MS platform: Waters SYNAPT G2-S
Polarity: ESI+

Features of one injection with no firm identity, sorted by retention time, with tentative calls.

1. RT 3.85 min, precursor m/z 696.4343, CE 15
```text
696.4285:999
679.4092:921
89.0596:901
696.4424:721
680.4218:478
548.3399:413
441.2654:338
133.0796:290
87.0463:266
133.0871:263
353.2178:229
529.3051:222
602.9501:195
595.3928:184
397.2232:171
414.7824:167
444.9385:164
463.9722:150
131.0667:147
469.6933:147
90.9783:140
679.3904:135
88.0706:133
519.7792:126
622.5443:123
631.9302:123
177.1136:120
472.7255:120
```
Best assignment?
Ion formula probably C30H66NO16+. A better scan would help confirm this.

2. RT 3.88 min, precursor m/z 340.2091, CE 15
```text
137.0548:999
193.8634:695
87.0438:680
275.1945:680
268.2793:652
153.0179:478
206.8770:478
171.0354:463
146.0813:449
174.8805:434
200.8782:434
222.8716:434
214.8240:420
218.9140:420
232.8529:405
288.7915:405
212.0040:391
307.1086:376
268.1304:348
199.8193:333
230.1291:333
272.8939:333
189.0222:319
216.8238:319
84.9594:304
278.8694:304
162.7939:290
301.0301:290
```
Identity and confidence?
Formula: undetermined. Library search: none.

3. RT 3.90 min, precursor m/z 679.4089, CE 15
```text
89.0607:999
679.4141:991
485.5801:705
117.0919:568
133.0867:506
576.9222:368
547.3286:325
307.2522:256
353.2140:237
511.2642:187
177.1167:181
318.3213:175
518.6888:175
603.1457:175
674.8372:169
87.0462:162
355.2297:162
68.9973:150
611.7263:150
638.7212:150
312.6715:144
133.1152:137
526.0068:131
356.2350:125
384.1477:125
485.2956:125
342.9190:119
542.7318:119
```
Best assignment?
Tentatively HO-PEG15-OH, OCCOCCOCCOCCOCCOCCOCCOCCOCCOCCOCCOCCOCCOCCOCCO (C30H62O16, [M+H]+).

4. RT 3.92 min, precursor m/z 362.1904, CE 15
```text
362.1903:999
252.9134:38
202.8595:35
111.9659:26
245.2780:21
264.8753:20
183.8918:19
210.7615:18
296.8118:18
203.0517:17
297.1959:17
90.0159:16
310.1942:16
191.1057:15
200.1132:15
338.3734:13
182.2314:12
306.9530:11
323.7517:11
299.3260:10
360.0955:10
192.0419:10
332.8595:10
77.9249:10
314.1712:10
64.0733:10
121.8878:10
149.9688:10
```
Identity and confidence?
Reads as multiply charged ion. This ion alone may not settle the call. (p = 0.90)

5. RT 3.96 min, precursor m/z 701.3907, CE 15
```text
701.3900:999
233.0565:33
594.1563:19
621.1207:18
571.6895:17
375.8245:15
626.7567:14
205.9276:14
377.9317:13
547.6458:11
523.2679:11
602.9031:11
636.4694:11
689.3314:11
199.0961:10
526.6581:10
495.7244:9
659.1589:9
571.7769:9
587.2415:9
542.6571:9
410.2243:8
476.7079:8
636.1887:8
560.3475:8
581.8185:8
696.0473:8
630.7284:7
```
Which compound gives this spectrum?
Ion formula probably C30H62NaO16+. This ion alone may not settle the call.

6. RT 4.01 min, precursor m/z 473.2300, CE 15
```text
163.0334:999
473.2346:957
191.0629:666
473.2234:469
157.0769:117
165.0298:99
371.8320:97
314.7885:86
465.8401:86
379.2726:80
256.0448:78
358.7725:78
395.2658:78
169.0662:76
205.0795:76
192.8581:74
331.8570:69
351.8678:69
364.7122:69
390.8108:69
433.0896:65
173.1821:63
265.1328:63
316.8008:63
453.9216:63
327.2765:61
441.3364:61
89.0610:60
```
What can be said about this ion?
Formula candidates: C22H37N2O7S+ (score 0.08, explains 56%). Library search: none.

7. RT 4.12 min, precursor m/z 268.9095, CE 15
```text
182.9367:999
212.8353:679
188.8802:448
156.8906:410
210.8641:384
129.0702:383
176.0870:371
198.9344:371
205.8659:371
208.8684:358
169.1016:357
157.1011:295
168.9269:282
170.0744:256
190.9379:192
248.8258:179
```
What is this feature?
Formula: undetermined. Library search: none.

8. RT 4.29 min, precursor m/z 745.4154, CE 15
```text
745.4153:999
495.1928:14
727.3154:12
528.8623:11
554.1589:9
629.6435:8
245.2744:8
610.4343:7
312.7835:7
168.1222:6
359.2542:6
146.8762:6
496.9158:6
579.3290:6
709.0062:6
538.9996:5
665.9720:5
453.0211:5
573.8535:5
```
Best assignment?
Ion formula probably C32H66NaO17+. This ion alone may not settle the call.

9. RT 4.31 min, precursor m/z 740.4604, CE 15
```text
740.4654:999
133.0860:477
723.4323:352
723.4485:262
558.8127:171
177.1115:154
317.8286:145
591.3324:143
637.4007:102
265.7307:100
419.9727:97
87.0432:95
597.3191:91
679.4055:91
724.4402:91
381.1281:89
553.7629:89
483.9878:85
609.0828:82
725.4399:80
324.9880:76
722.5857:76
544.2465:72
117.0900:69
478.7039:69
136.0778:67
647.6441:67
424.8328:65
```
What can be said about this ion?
Ion formula probably C32H70NO17+.

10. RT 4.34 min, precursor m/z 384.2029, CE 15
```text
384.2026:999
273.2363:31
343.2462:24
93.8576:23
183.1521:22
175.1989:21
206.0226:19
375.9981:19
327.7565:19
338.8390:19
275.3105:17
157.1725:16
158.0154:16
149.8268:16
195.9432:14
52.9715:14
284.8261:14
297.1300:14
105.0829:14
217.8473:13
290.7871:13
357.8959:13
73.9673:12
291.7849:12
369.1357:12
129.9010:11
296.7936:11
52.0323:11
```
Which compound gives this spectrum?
Reads as multiply charged ion. This ion alone may not settle the call. (p = 0.90)

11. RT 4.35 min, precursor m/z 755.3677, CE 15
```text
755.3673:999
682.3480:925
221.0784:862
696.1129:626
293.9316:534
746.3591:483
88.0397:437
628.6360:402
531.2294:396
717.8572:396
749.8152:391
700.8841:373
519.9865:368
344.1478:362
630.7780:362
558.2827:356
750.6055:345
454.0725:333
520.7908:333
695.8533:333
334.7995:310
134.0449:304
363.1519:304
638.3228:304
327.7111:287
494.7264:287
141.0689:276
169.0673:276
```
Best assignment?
Formula: undetermined. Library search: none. The spectrum may be mixed.

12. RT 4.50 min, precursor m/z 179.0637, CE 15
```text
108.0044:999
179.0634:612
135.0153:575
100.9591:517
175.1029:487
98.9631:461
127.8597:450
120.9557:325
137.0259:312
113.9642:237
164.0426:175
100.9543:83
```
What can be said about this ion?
The ion is C9H11N2S+. A better scan would help confirm this. Much of the strong signal is not assigned to this ion.

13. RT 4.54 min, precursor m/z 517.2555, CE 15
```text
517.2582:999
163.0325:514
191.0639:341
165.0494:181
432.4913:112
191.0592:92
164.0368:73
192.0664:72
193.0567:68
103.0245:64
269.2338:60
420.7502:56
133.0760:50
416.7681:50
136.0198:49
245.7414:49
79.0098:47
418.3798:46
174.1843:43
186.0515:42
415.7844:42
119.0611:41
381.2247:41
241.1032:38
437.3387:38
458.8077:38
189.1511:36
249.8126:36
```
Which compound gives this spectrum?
Formula: undetermined. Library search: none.

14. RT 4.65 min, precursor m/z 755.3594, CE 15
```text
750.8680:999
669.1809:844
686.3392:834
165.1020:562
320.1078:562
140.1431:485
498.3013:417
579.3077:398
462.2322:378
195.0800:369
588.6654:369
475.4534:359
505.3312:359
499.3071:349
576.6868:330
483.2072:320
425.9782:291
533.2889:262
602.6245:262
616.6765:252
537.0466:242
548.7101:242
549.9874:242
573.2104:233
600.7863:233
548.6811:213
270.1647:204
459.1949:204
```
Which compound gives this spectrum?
Formula: undetermined. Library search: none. The spectrum may be mixed.

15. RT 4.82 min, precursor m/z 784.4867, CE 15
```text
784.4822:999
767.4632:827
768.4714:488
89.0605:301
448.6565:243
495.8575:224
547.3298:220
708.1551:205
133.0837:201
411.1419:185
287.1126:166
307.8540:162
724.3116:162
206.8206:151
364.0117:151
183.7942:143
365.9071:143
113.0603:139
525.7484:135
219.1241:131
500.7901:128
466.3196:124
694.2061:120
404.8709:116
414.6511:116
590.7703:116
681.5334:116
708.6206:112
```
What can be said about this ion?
Mass differences fit NH3 to 767.4632. Formula: undetermined. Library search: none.
